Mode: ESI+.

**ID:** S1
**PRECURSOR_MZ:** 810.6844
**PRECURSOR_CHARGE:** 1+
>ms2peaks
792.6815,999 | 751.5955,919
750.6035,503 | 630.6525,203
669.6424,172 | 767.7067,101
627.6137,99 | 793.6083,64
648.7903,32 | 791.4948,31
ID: Ion formula probably C48H92NO8+. This scan alone may not settle the call. Eluted at 23.8 min.

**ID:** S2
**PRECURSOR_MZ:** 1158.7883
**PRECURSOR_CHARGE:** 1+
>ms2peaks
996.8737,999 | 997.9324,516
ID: Ion formula probably C60H113NNaO18+. Another ion of the same compound would help confirm this. Eluted at 23.9 min.

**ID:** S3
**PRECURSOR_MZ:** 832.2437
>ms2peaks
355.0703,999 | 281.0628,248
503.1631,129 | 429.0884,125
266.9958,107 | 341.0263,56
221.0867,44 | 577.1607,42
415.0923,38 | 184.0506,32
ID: Likely siloxane background ion. This scan alone may not settle the call. Eluted at 23.8 min.

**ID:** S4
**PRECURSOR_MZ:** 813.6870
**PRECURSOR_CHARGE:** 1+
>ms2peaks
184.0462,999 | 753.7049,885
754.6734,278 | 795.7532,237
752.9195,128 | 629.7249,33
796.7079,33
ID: Ion formula probably C47H94N2O6P+. This scan alone may not settle the call. Eluted at 23.8 min.

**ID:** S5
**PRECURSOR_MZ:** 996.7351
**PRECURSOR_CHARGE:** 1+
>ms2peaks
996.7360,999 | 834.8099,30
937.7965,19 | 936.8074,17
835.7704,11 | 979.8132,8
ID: Ion formula probably C54H103NNaO13+. This scan alone may not settle the call. Eluted at 24.2 min.

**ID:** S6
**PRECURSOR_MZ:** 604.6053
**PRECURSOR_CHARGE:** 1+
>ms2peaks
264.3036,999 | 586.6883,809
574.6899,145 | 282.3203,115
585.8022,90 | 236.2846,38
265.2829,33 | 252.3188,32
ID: The ion is C40H78NO2+. This scan alone may not settle the call. Much of the strong signal is not assigned to this ion. Eluted at 23.7 min.

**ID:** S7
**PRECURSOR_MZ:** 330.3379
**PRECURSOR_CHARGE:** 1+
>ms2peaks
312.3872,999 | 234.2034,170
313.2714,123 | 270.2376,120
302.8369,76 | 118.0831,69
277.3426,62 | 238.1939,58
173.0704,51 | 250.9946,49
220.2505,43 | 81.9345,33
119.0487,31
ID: Ion formula probably C20H44NO2+. Much of the strong signal is not assigned to this ion. Eluted at 23.9 min.

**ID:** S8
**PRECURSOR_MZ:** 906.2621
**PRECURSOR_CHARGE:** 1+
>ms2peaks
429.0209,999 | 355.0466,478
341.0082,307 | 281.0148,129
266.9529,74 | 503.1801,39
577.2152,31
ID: Likely siloxane background ion. This scan alone may not settle the call. Eluted at 24.3 min.

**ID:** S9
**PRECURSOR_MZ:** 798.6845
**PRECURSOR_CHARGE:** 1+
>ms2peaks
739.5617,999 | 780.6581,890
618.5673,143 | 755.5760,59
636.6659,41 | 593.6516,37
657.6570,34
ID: Ion formula probably C47H92NO8+. Much of the strong signal is not assigned to this ion. Eluted at 24.2 min.

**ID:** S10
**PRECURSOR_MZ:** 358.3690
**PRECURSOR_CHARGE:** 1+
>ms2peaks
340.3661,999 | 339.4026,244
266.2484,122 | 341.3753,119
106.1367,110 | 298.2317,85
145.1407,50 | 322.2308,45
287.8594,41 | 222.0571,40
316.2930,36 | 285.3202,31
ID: The ion is C22H48NO2+. This scan alone may not settle the call. Much of the strong signal is not assigned to this ion. Eluted at 23.9 min.

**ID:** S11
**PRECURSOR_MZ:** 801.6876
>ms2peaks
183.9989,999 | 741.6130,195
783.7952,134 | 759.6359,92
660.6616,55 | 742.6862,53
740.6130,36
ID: Ion formula probably C46H94N2O6P+. Eluted at 24.1 min.

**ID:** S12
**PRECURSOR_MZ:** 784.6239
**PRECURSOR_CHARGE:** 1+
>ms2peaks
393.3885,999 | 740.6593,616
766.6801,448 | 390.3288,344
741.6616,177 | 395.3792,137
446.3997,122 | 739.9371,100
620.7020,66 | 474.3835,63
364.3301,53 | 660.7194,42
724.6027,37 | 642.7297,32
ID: Ion formula probably C45H87NO7P+. This scan alone may not settle the call. Much of the strong signal is not assigned to this ion. Eluted at 24.3 min.

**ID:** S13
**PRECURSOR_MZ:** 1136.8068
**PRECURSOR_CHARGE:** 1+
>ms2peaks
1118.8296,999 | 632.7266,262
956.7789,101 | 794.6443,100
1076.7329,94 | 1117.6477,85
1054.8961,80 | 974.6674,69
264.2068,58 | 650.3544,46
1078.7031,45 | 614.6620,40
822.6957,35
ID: Ion formula probably C60H114NO18+. This scan alone may not settle the call. Much of the strong signal is not assigned to this ion. Eluted at 23.9 min.

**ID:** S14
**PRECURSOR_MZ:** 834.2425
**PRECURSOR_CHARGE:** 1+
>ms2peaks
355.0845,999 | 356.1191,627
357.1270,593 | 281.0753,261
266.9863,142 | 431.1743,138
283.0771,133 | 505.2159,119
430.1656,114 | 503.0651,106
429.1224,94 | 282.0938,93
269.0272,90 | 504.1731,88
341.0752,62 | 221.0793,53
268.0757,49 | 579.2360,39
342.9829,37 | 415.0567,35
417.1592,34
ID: Likely siloxane background ion. This scan alone may not settle the call. Eluted at 23.8 min.

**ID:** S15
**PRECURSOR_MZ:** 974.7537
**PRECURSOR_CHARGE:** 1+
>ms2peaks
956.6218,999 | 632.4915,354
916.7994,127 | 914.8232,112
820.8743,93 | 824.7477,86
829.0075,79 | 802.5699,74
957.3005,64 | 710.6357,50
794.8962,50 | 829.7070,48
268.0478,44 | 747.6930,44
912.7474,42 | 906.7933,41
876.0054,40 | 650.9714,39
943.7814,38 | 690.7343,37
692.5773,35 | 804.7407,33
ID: Ion formula probably C54H104NO13+. This scan alone may not settle the call. Much of the strong signal is not assigned to this ion. Eluted at 24.2 min.

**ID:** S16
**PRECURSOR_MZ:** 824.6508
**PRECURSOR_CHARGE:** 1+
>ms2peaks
765.5807,999 C43H83NaO7P+ | 146.9824,594 C2H5NaO4P+
619.6051,425 C41H79O3+ | 641.5928,299
640.6029,186 | 824.6584,153 precursor
764.5933,101 C43H84NNaO6P+ | 184.0741,79
ID: Ion formula probably C46H92NNaO7P+. Likely class: Glycerophospholipids. Eluted at 24.1 min.

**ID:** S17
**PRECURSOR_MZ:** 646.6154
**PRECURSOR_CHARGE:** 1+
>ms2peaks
262.2539,999 C18H32N+ | 646.6070,330
280.2681,138 | 250.2553,103
264.2720,89 | 374.2758,48
161.0552,47 | 443.8611,47
100.8709,46 | 529.5583,46
223.9314,46 | 207.8321,46
186.2017,46 | 258.1210,45
307.7929,45 | 280.9764,44
363.8041,44 | 446.4482,43
189.1639,43 C14H21+ | 127.0072,41
ID: Ion C42H80NO3+, likely [M+H]+ of C42H79NO3; structure open. This scan alone may not settle the call. Eluted at 23.8 min.

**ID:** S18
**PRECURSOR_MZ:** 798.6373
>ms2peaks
739.5646,999 C41H81NaO7P+ | 593.5894,343 C39H77O3+
798.6417,286 precursor | 146.9825,212 C2H5NaO4P+
615.5714,111
ID: Probably PC O-36:0, C44H90NO7P, as [M+Na]+. Eluted at 24.1 min.

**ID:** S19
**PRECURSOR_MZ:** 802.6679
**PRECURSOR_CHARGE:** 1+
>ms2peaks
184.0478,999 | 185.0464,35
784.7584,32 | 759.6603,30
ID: Ion formula probably C46H93NO7P+. This scan alone may not settle the call. Eluted at 24.1 min.

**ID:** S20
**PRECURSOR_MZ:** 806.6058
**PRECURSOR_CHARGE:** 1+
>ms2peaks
763.5638,999 C43H81NaO7P+ | 164.0090,968 C2H8NNaO4P+
120.9666,612 | 806.5947,409
665.5870,399 C43H78NaO3+ | 307.3008,333 C21H39O+
495.2863,315 C25H45NaO6P+ | 643.6050,278
184.0742,194 | 145.9984,111 C2H6NNaO3P+
262.2538,105 C18H32N+ | 95.0859,103 C7H11+
445.2693,93 C21H43NaO6P+ | 681.6374,90
167.9803,89 | 135.1175,88 C10H15+
97.0652,83 C6H9O+ | 683.5983,79 C43H80NaO4+
121.1016,78 C9H13+ | 109.1017,75 C8H13+
97.1016,60 C7H13+ | 107.0860,54 C8H11+
ID: Ion formula probably C45H86NNaO7P+. Likely class: Glycerophospholipids. Eluted at 24.3 min.

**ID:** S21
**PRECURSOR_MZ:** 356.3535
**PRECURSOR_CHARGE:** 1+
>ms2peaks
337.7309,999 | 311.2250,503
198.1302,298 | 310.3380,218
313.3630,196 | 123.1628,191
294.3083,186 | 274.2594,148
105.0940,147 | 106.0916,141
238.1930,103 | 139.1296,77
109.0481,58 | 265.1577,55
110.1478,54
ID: The ion is C22H46NO2+. Much of the strong signal is not assigned to this ion. Eluted at 24.0 min.

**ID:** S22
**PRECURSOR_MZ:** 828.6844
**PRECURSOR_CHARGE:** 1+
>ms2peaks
184.0368,999 C4H11NO5P+ | 768.7128,173
767.8270,41 | 687.7609,39
785.7502,38 | 185.0794,31
ID: Ion formula probably C48H95NO7P+. This scan alone may not settle the call. Eluted at 24.1 min.

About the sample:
Organism: Homo sapiens
Acquired on: LTQ Orbitrap Velos
Sample: material: cells; treatment: viral protein NSP13 plasmid; strain: HEK293T; time: 48 h
Project: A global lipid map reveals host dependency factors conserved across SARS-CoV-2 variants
